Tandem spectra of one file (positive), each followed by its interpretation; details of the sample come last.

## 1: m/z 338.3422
83.0861 <999> [C6H11+] 95.0860 <590> [C7H11+] 97.0652 <454> [C6H9O+] 97.1017 <756> [C7H13+] 100.0759 <487> [C5H10NO+] 109.1015 <518> [C8H13+] 111.1158 <426> [C8H15+] 114.0913 <510> [C6H12NO+] 121.1007 <639> [C9H13+] 125.0953 <449> [C8H13O+] 135.1167 <927> [C10H15+] 149.1320 <774> [C11H17+] 321.3151 <457> [C22H41O+ (loss of NH3)] 338.3401 <719> [C22H44NO+ (precursor)]
What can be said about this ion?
Ion C22H44NO+, likely [M+H]+ of C22H43NO; structure open. Likely class: Fatty Acyls. Observed at 9.8 min.

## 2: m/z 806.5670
146.9824 <999> 184.0731 <474> [C5H15NO4P+] 601.5191 <148> [C39H69O4+] 605.5511 <228> [C39H73O4+] 623.5021 <298> 624.5042 <190> 625.5099 <122> 627.5332 <350> [C41H71O4+] 628.5356 <163> 747.4933 <296> [C43H72O8P+ (loss of C3H9N)] 748.4960 <105> 751.5276 <320> [C43H76O8P+ (loss of C3H5N)] 752.5290 <118> 806.5671 <529> [C46H81NO8P+ (precursor)]
What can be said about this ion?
Tentative composition C46H81NO8P+. Likely class: Glycerophospholipids. Observed at 9.9 min.

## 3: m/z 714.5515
262.2534 <152> [C18H32N+] 263.2570 <47> 282.2803 <122> 304.2608 <61> 306.2791 <999> [C20H36NO+] 307.2824 <228> 313.2752 <47> 571.4632 <44> 575.5032 <222> [C37H67O4+] 576.5040 <103> 577.5190 <217> [C37H69O4+] 578.5270 <70> 599.5013 <165> [C39H67O4+] 621.4845 <121>
Best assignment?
Tentative composition C40H76NO9+. Observed at 10.0 min.

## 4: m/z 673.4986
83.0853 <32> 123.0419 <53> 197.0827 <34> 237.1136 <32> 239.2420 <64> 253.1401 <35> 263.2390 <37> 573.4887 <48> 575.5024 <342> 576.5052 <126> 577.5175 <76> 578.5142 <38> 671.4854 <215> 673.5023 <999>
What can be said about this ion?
Tentative composition C39H70NaO7+. A better scan would help confirm this. Observed at 10.1 min.

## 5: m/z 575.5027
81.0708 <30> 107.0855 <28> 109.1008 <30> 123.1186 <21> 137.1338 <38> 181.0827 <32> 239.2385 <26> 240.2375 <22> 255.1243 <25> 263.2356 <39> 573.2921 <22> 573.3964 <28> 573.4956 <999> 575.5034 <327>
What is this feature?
The ion is C37H67O4+. A better scan would help confirm this. Much of the strong signal is not assigned to this ion. Observed at 10.2 min.

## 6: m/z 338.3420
83.0865 <999> 88.0757 <571> [C4H10NO+] 93.0703 <337> [C7H9+] 100.0758 <432> [C5H10NO+] 102.0917 <510> [C5H12NO+] 107.0851 <640> [C8H11+] 114.0944 <420> 116.1079 <597> [C6H14NO+] 125.0940 <584> 149.1355 <428> 156.1392 <342> [C9H18NO+] 192.0718 <329> 336.1889 <579> 338.3402 <380> [C22H44NO+ (precursor)]
Identity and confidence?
Ion C22H44NO+, likely [M+H]+ of C22H43NO; structure open. A better scan would help confirm this. Observed at 10.4 min.

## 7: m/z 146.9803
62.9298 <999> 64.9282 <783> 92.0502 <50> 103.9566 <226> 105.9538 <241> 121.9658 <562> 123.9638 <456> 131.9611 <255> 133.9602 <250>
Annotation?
Likely inorganic or metal-containing ion. Observed at 10.5 min.

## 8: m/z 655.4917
153.0899 <15> 181.0842 <17> [C8H14NaO3+] 235.1330 <13> [C14H19O3+] 255.1166 <15> 301.2159 <20> [C20H29O2+] 319.2258 <35> [C20H31O3+] 335.2593 <19> [C21H35O3+] 337.2776 <31> 375.2513 <42> 381.1876 <13> 653.3922 <22> 653.4668 <15> 655.4915 <999> [C39H68NaO6+ (precursor)]
Identity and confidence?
Ion C39H68NaO6+, likely [M+Na]+ of C39H68O6; structure open. A better scan would help confirm this. Observed at 10.5 min.

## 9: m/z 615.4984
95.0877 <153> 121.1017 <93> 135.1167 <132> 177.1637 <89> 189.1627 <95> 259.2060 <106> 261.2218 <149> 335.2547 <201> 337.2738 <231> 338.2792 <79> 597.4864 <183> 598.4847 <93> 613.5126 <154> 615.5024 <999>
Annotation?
Precursor loses H2O to 597.4864. Low-mass fragments fit 135.1167 C10H15+, 121.1017 C9H13+. Observed at 10.5 min.

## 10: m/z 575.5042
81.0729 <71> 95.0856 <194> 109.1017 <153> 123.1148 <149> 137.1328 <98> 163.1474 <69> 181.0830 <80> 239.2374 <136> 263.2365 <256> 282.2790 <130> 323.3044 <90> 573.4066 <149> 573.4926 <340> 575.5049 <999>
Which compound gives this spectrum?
Tentative composition C37H67O4+. Observed at 10.6 min.

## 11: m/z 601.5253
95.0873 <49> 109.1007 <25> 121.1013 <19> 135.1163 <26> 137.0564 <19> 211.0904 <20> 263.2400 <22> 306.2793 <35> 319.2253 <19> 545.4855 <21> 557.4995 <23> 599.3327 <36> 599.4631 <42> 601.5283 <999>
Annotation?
Likely inorganic or metal-containing ion. A better scan would help confirm this. Observed at 10.7 min.

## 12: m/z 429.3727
137.0595 <79> [C8H9O2+] 149.0967 <75> [C10H13O+] 151.0750 <160> [C9H11O2+] 163.1115 <122> [C11H15O+] 165.0547 <99> 165.0911 <999> [C10H13O2+] 166.0937 <84> 167.0701 <433> 177.0914 <143> [C11H13O2+] 191.1078 <134> 193.0860 <87> 205.1229 <193> [C13H17O2+] 207.1009 <75> 429.3727 <137> [C29H49O2+ (precursor)]
Which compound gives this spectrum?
Tentative composition C29H49O2+. Observed at 10.7 min.
Chance of each structure: Cc1c(C)c2c(c(C)c1O)C=CC(C)(CCCC(C)CCCC(C)CCCC(C)C)O2 as [M+H]+, p=30%; Tocopherylquinone, CC1=C(C)C(=O)C(CCC(C)(O)CCCC(C)CCCC(C)CCCC(C)C)=C(C)C1=O as [M+H-H2O]+, p=7%; other, p=63%

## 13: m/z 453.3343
187.0367 <999> [C9H8NaO3+] 188.0398 <105> 189.0417 <16> 205.0465 <25> 453.3336 <118> [C28H46NaO3+ (precursor)]
Best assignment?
Tentative composition C28H46NaO3+. Observed at 10.8 min.
Chance of each structure for C28H46O3 [M+Na]+: Cc1c(O)cc2c(c1C=O)OC(C)(CCCC(C)CCCC(C)CCCC(C)C)CC2, p=11%; Cc1cc(O)c(C=O)c2c1OC(C)(CCCC(C)CCCC(C)CCCC(C)C)CC2, p=10%; CC(=O)c1c(O)ccc2c1OC(C)(CCCC(C)CCCC(C)CCCC(C)C)CC2, p=6%; CC(=O)c1cc2c(cc1O)OC(C)(CCCC(C)CCCC(C)CCCC(C)C)CC2, p=4%; other, p=69%

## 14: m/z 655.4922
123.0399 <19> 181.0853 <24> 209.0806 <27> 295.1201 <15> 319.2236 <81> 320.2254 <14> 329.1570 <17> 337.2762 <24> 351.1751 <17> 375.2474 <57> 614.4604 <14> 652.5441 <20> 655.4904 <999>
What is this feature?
Tentative composition C39H68NaO6+. A better scan would help confirm this. Observed at 10.9 min.

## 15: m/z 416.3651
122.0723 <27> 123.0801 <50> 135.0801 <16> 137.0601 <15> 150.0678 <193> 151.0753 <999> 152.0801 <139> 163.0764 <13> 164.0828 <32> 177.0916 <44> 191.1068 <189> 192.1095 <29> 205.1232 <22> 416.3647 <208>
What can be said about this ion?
Ranked ion formulas (unconfirmed): C24H51NO2P+ (84% of fragment height). Observed at 10.9 min.

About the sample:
Source given for the study: food metagenome
Mass spectrometer: maXis
Preparation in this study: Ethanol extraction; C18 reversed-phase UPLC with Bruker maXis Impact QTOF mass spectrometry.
Method: C18 RP-UPLC, Bruker maXis Impact QTOF
Extract: ethanol
Material: food
Project: ONR - Human Diet - QTOF
MassIVE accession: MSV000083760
